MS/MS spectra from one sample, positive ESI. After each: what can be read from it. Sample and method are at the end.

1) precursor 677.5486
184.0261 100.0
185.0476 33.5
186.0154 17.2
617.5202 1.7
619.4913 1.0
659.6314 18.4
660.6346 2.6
Likely inorganic or metal-containing ion. This scan alone may not settle the call. Elutes at 2639 s.

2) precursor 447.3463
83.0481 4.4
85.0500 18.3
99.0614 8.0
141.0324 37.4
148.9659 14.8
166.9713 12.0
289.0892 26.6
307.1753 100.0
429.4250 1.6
Ion formula probably C28H47O4+. This scan alone may not settle the call. Much of the strong signal is not assigned to this ion. Elutes at 2641 s.

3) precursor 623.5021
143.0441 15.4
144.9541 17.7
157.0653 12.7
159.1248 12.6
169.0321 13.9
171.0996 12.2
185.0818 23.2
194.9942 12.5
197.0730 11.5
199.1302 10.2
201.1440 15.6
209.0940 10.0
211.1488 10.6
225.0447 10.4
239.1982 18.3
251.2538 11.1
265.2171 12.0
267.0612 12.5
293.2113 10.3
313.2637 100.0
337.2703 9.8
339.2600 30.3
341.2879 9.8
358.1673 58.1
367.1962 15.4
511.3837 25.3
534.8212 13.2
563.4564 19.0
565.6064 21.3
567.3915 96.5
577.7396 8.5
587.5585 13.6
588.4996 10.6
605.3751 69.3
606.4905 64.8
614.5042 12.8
Composition C41H67O4+; not identified further. This scan alone may not settle the call. Much of the strong signal is not assigned to this ion. Elutes at 2643 s.

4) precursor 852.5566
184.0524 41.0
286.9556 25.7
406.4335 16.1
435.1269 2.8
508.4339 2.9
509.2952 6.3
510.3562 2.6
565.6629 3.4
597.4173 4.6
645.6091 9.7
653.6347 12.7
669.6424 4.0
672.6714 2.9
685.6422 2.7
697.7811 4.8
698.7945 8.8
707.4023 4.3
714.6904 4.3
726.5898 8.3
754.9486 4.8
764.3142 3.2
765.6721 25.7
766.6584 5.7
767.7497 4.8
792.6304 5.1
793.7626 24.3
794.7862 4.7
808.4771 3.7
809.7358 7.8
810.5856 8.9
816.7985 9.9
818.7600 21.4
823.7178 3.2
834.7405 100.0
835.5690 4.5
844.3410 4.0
Ion formula probably C43H83NO13P+. This ion alone may not settle the call. Much of the strong signal is not assigned to this ion. Elutes at 2655 s.

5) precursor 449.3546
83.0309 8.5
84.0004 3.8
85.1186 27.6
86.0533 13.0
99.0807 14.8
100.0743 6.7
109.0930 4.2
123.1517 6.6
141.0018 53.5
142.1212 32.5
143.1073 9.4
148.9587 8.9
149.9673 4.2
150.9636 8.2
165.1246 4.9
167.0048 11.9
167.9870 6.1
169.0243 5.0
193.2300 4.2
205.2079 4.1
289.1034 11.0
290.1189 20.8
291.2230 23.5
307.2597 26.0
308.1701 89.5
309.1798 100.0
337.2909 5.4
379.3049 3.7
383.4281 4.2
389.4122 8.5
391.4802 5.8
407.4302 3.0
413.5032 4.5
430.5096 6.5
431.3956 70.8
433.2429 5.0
Low-mass fragments fit 143.1073 C8H15O2+, 99.0807 C6H11O+. No confident formula. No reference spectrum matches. Elutes at 2656 s.

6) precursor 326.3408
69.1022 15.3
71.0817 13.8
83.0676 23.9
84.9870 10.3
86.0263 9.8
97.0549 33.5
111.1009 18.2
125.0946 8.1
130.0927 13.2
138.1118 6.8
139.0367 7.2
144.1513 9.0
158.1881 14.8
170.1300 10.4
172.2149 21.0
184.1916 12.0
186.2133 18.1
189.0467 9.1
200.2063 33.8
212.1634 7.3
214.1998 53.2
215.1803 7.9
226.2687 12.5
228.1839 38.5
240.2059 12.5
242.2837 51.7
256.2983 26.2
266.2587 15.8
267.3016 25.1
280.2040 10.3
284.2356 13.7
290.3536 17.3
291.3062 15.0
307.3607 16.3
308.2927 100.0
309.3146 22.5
Ion formula probably C21H44NO+. Elutes at 2674 s.

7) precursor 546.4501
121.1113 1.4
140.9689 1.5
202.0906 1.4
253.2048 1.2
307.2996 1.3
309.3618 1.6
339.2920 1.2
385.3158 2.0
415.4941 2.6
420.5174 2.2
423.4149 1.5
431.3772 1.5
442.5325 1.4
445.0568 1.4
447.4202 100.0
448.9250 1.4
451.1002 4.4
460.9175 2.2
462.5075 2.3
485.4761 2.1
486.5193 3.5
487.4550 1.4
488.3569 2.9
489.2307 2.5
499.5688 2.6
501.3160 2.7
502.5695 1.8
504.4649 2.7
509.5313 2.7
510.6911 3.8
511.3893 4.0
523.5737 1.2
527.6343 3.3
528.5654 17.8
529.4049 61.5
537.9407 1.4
Ion formula probably C34H60NO4+. Elutes at 2681 s.
Annotated peaks: 447.4202 = C30H55O2+

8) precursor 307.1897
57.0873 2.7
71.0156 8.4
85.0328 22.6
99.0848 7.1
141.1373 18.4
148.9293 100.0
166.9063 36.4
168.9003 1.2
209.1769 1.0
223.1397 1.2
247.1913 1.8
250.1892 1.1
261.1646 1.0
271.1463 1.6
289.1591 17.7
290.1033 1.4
Composition C18H27O4+; not identified further. This scan alone may not settle the call. Much of the strong signal is not assigned to this ion. Elutes at 2688 s.

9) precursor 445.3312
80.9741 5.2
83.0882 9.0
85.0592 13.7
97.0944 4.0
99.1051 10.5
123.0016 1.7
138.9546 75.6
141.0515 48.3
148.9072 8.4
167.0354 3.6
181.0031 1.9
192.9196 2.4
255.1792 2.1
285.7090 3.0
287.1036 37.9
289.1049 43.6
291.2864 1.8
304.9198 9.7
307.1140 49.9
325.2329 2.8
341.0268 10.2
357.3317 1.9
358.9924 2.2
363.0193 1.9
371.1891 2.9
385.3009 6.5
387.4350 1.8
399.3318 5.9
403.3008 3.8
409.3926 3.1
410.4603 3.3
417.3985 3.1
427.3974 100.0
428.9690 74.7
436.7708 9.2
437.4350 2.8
Ion formula probably C28H45O4+. This scan alone may not settle the call. Much of the strong signal is not assigned to this ion. Elutes at 2689 s.

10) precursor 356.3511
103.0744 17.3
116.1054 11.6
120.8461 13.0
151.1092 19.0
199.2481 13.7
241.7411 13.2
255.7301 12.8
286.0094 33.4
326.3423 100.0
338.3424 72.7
Composition C22H46NO2+; not identified further. This scan alone may not settle the call. Elutes at 2695 s.
Annotated peaks: 338.3424 = C22H44NO+; 326.3423 = C21H44NO+

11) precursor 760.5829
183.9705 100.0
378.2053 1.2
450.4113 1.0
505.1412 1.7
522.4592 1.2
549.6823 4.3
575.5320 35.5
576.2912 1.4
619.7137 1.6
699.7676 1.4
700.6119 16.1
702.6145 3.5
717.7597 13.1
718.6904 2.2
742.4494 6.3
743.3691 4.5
Ion formula probably C42H83NO8P+. This scan alone may not settle the call. Much of the strong signal is not assigned to this ion. Elutes at 2697 s.

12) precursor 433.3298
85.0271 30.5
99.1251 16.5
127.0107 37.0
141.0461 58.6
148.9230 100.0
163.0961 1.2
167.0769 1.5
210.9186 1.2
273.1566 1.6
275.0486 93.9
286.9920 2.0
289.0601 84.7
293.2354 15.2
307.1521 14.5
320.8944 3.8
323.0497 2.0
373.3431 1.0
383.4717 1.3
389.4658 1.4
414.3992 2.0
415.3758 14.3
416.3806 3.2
Ion formula probably C27H45O4+. This scan alone may not settle the call. Much of the strong signal is not assigned to this ion. Elutes at 2701 s.

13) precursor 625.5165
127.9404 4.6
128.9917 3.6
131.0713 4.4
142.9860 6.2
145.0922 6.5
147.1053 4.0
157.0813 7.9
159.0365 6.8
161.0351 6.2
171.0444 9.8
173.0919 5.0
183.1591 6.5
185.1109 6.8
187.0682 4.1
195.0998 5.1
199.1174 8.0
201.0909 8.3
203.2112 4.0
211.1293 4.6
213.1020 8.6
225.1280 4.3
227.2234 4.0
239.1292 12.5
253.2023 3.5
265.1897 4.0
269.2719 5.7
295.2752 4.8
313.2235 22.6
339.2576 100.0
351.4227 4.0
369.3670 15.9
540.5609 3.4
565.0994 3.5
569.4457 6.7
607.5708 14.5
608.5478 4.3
Composition C41H69O4+; not identified further. This scan alone may not settle the call. Much of the strong signal is not assigned to this ion. Elutes at 2705 s.

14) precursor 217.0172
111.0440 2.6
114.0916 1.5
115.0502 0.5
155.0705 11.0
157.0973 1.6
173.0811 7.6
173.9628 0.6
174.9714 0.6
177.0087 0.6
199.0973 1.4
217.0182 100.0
No confident formula. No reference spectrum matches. Elutes at 2705 s.

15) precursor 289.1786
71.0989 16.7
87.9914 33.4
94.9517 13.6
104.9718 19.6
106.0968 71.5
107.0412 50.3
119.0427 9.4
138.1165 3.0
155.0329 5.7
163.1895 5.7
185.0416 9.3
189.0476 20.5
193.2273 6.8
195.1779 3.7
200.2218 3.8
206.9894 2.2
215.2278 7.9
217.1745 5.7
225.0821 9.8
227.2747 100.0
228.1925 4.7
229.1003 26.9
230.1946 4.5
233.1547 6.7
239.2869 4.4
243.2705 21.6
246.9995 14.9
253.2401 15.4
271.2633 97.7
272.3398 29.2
Composition C18H25O3+; not identified further. This scan alone may not settle the call. Much of the strong signal is not assigned to this ion. Elutes at 2713 s.

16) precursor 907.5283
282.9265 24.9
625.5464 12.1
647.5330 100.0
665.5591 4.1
C47H81NaO13P+; most likely C47H81O13P as [M+Na]+. No structure assigned. This scan alone may not settle the call. Elutes at 2717 s.

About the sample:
Sample origin: Homo sapiens
Mass spectrometer: LTQ Orbitrap Velos
Run details: material: Calu-3 2B4 cells; time: 0 hours; treatment: mock infection; method: lipidomics, positive mode
Project: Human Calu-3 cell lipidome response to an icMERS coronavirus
